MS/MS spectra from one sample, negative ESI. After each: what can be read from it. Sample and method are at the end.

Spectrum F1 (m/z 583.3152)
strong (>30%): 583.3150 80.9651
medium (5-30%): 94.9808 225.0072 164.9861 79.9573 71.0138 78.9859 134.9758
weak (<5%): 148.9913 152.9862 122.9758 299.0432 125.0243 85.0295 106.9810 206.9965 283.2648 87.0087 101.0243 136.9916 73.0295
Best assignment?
A weak lead: SQMG 18:0, C27H52O11S, [M-H]-. (p = 0.53). CE 27.5.
Peak assignments: 71.0138 C3H3O2-; 78.9859 CH3O2S-; 80.9651 HO3S-; 85.0295 C4H5O2-; 94.9808 CH3O3S-; 106.9810 C2H3O3S-; 122.9758 C2H3O4S-; 125.0243 C6H5O3-; 134.9758 C3H3O4S-; 148.9913 C4H5O4S-; 152.9862 C3H5O5S-; 164.9861 C4H5O5S-; 225.0072 C6H9O7S-; 583.3150 precursor

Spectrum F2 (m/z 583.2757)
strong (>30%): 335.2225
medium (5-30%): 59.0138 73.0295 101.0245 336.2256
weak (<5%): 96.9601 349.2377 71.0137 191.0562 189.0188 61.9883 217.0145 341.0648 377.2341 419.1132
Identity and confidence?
Likely formula C29H44O12 ([M-H]-, ion C29H43O12-). Class: Prenol lipids. (p = 0.83). CE 27.5.
Peak assignments: 59.0138 C2H3O2-; 71.0137 C3H3O2-; 73.0295 C3H5O2-; 101.0245 C4H5O3-; 335.2225 C20H31O4-

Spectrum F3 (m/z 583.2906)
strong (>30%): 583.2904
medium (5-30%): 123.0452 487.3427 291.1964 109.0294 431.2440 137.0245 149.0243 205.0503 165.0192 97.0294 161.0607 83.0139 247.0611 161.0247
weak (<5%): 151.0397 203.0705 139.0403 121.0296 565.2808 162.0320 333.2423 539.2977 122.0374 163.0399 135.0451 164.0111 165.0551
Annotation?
Likely formula C33H44O9 ([M-H]-, ion C33H43O9-). (p = 0.85). CE 27.5.
Peak assignments: 83.0139 C4H3O2-; 97.0294 C5H5O2-; 109.0294 C6H5O2-; 121.0296 C7H5O2-; 122.0374 C7H6O2-•; 123.0452 C7H7O2-; 135.0451 C8H7O2-; 137.0245 C7H5O3-; 139.0403 C7H7O3-; 149.0243 C8H5O3-; 151.0397 C8H7O3-; 161.0247 C9H5O3-; 161.0607 C10H9O2-; 162.0320 C9H6O3-•; 163.0399 C9H7O3-; 165.0192 C8H5O4-; 165.0551 C9H9O3-; 205.0503 C11H9O4-; 247.0611 C13H11O5-; 291.1964 C18H27O3-; 431.2440 C25H35O6-; 565.2808 C33H41O8- (loss of H2O); 583.2904 precursor

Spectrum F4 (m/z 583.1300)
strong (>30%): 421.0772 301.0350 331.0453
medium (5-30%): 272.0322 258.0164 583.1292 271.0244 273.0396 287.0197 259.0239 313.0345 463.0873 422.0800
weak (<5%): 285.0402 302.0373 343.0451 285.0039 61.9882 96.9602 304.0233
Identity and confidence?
[M-H]- of C25H28O16; a weak lead is Neomangiferin, O=c1c2cc(OC3OC(CO)C(O)C(O)C3O)c(O)cc2oc2cc(O)c(C3OC(CO)C(O)C(O)C3O)c(O)c12 or something close to it. (p = 0.63). CE 27.5.
Peak assignments: 272.0322 C14H8O6-•; 285.0402 C15H9O6-; 301.0350 C15H9O7-; 421.0772 C19H17O11-; 583.1292 precursor

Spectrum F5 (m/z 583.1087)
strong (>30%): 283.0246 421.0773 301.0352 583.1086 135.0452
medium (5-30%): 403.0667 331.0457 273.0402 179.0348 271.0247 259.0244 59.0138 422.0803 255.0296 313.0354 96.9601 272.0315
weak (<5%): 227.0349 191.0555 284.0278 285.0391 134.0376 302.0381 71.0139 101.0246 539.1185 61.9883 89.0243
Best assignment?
[M-H]- of C28H24O14; a weak lead is O=C(C=Cc1ccc(O)c(O)c1)OC1C(c2c(O)cc3oc4cc(O)c(O)cc4c(=O)c3c2O)OC(CO)C(O)C1O or something close to it. Class: Benzopyrans. (p = 0.52). CE 27.5.
Possible structures for C28H24O14 [M-H]- (probability): 0.35 O=C(C=Cc1ccc(O)c(O)c1)OC1C(c2c(O)cc3oc4cc(O)c(O)cc4c(=O)c3c2O)OC(CO)C(O)C1O; 0.65 other
Peak assignments: 59.0138 C2H3O2-; 135.0452 C8H7O2-; 179.0348 C9H7O4-; 191.0555 C7H11O6-; 227.0349 C13H7O4-; 259.0244 C13H7O6-; 273.0402 C14H9O6-; 301.0352 C15H9O7-; 313.0354 C16H9O7-; 331.0457 C16H11O8-; 403.0667 C19H15O10-; 421.0773 C19H17O11-; 583.1086 precursor

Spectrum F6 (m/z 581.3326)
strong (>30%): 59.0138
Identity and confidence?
Tentative composition C31H49O10-. (p = 0.62). CE 27.5.
Possible structures for C30H48O8 [M+HCOO]- (probability): 0.20 Pladienolide B, CCC(O)C(C)C1OC1CC(C)C=CC=C(C)C1OC(=O)CC(O)CCC(C)(O)C(OC(C)=O)C=CC1C; 0.05 CCC(=O)C(C)C1OC1CC(C)C=CC=C(C)C1OC(=O)CC(O)CCC(C)(O)C(OC(C)=O)CCC1C; 0.75 other
Peak assignments: 59.0138 C2H3O2-

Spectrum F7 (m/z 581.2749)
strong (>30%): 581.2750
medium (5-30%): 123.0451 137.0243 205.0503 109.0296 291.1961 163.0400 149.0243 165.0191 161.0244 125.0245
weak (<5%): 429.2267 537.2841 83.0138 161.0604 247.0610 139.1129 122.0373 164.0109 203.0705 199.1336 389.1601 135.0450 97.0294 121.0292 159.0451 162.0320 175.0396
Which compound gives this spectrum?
Likely formula C33H42O9 ([M-H]-, ion C33H41O9-). (p = 0.89). CE 27.5.
Peak assignments: 83.0138 C4H3O2-; 97.0294 C5H5O2-; 109.0296 C6H5O2-; 121.0292 C7H5O2-; 122.0373 C7H6O2-•; 123.0451 C7H7O2-; 125.0245 C6H5O3-; 135.0450 C8H7O2-; 137.0243 C7H5O3-; 139.1129 C9H15O-; 149.0243 C8H5O3-; 159.0451 C10H7O2-; 161.0244 C9H5O3-; 161.0604 C10H9O2-; 162.0320 C9H6O3-•; 163.0400 C9H7O3-; 165.0191 C8H5O4-; 175.0396 C10H7O3-; 199.1336 C11H19O3-; 205.0503 C11H9O4-; 247.0610 C13H11O5-; 291.1961 C18H27O3-; 389.1601 C21H25O7-; 581.2750 precursor

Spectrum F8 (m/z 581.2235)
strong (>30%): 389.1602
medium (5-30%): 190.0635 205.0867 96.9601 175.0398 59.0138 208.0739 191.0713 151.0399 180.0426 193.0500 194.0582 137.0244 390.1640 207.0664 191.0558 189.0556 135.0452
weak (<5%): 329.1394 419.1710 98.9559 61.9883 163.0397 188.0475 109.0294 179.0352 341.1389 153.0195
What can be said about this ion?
[M-H]- of C28H38O13; a weak lead is Tortoside B (Manglieside E), COc1cc(C2OCC(Cc3cc(OC)c(OC4OC(CO)C(O)C(O)C4O)c(OC)c3)C2CO)cc(OC)c1O or something close to it. (p = 0.51). CE 27.5.
Peak assignments: 59.0138 C2H3O2-; 135.0452 C8H7O2-; 137.0244 C7H5O3-; 151.0399 C8H7O3-; 175.0398 C10H7O3-; 189.0556 C11H9O3-; 190.0635 C11H10O3-•; 191.0558 C7H11O6-; 191.0713 C11H11O3-; 193.0500 C10H9O4-; 205.0867 C12H13O3-; 207.0664 C11H11O4-; 208.0739 C11H12O4-•; 329.1394 C19H21O5-; 389.1602 C21H25O7-; 419.1710 C22H27O8-

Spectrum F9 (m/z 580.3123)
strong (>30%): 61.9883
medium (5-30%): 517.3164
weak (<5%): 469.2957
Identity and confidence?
Candidate ion formulas, none certain: C30H46NO10-, score 0.86. CE 27.5.

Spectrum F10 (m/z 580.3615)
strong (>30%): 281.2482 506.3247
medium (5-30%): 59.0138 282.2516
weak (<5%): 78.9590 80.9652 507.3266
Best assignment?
A weak lead: LPC 18:1, C26H52NO7P, [M+CH3COO]-. (p = 0.58). CE 27.5.
Peak assignments: 59.0138 C2H3O2-; 78.9590 O3P-; 281.2482 C18H33O2-; 506.3247 C25H49NO7P- (loss of C3H6O2)

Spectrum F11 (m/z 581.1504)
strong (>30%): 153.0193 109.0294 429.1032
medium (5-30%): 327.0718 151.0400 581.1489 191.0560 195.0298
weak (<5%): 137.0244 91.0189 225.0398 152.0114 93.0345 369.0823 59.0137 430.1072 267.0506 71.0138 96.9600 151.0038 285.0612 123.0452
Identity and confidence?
Likely formula C26H30O15 ([M-H]-, ion C26H29O15-). (p = 0.83). CE 27.5.
Peak assignments: 109.0294 C6H5O2-; 137.0244 C7H5O3-; 151.0400 C8H7O3-; 153.0193 C7H5O4-; 191.0560 C7H11O6-; 195.0298 C9H7O5-; 327.0718 C14H15O9-; 581.1489 precursor

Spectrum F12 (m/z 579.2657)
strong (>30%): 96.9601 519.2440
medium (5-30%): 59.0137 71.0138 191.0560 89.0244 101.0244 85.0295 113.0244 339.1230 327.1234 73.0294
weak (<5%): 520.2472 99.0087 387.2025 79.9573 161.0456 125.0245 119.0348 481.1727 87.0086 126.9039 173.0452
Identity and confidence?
The ion is C26H43O14-. (p = 1.00). CE 27.5.
Peak assignments: 59.0137 C2H3O2-; 71.0138 C3H3O2-; 73.0294 C3H5O2-; 85.0295 C4H5O2-; 89.0244 C3H5O3-; 99.0087 C4H3O3-; 101.0244 C4H5O3-; 113.0244 C5H5O3-; 191.0560 C7H11O6-; 387.2025 C19H31O8-; 519.2440 C24H39O12- (loss of C2H4O2)

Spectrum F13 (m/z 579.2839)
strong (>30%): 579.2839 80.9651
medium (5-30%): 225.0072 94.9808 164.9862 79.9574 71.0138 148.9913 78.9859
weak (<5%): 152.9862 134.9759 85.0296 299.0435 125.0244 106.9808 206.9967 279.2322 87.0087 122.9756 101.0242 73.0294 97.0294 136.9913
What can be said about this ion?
Likely the lipid SQMG 18:2 (C27H48O11S, [M-H]-). (p = 0.85). CE 27.5.
Peak assignments: 71.0138 C3H3O2-; 78.9859 CH3O2S-; 80.9651 HO3S-; 85.0296 C4H5O2-; 94.9808 CH3O3S-; 106.9808 C2H3O3S-; 125.0244 C6H5O3-; 134.9759 C3H3O4S-; 148.9913 C4H5O4S-; 152.9862 C3H5O5S-; 164.9862 C4H5O5S-; 206.9967 C6H7O6S-; 225.0072 C6H9O7S-; 579.2839 precursor

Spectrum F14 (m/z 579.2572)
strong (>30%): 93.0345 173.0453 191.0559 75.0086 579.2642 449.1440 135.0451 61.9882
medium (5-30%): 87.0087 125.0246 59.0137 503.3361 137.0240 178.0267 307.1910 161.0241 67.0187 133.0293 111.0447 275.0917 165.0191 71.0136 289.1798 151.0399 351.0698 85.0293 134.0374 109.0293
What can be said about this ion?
Low-mass fragments fit 151.0399 C8H7O3-, 125.0246 C6H5O3-, 109.0293 C6H5O2-, 93.0345 C6H5O-, 87.0087 C3H3O3-, 85.0293 C4H5O2-, 75.0086 C2H3O3-, 71.0136 C3H3O2-, 67.0187 C4H3O-, 59.0137 C2H3O2-. Often a marker: 93.0345 (phenolate); isomers are possible. CE 27.5.

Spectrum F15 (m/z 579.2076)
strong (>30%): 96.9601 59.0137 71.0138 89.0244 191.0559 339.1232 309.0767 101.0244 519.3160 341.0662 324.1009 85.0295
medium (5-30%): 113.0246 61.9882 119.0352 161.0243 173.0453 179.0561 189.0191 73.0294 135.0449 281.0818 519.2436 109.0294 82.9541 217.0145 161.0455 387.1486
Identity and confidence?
Tentative composition C28H35O13-. (p = 0.56). CE 27.5.
Peak assignments: 59.0137 C2H3O2-; 71.0138 C3H3O2-; 73.0294 C3H5O2-; 85.0295 C4H5O2-; 89.0244 C3H5O3-; 101.0244 C4H5O3-; 109.0294 C6H5O2-; 113.0246 C5H5O3-; 119.0352 C4H7O4-; 135.0449 C8H7O2-; 161.0243 C9H5O3-; 161.0455 C6H9O5-; 173.0453 C7H9O5-; 179.0561 C6H11O6-; 191.0559 C7H11O6-; 281.0818 C17H13O4-; 309.0767 C18H13O5-; 324.1009 C19H16O5-•; 341.0662 C18H13O7-

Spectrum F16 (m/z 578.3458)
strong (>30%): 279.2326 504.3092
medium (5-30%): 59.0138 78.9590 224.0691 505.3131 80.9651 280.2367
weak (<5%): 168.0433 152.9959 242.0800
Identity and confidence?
A weak lead: LPC 18:2, C26H50NO7P, [M+CH3COO]-. (p = 0.50). CE 27.5.
Peak assignments: 59.0138 C2H3O2-; 78.9590 O3P-; 224.0691 C7H15NO5P-; 279.2326 C18H31O2-; 504.3092 C25H47NO7P- (loss of C3H6O2)

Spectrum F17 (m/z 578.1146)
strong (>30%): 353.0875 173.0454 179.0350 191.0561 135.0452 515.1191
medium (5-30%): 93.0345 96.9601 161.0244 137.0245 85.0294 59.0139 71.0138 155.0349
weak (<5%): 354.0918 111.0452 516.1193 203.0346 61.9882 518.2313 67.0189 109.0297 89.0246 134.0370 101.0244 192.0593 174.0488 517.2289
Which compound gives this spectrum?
Candidate ion formulas, none certain: C25H24NO15-, score 0.83. The first would be C25H25NO15 as [M-H]-. If C25H24NO15-: peaks explained: 353.0875 C16H17O9-, 203.0346 C11H7O4-, 191.0561 C7H11O6-, 179.0350 C9H7O4-, 173.0454 C7H9O5-, 161.0244 C9H5O3-, 155.0349 C7H7O4-, 137.0245 C7H5O3-, 135.0452 C8H7O2-, 111.0452 C6H7O2-, 93.0345 C6H5O-, 85.0294 C4H5O2-, 71.0138 C3H3O2-, 59.0139 C2H3O2-. CE 27.5.

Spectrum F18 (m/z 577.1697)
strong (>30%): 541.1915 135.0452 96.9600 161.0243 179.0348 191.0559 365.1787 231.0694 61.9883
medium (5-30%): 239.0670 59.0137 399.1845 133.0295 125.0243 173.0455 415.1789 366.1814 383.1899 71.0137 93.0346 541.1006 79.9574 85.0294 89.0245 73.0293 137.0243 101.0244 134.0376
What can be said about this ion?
Tentative composition C25H34ClO13-. CE 27.5.

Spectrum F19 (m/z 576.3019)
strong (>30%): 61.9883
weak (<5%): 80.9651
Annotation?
Candidate ion formulas, none certain: C31H46NO7S-, score 0.19. CE 27.5.

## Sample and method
Study organism: Coffea arabica
MS platform: Q Exactive
Dataset: Reference metabolome of Coffea arabica, several tissues, redundant spectra removed
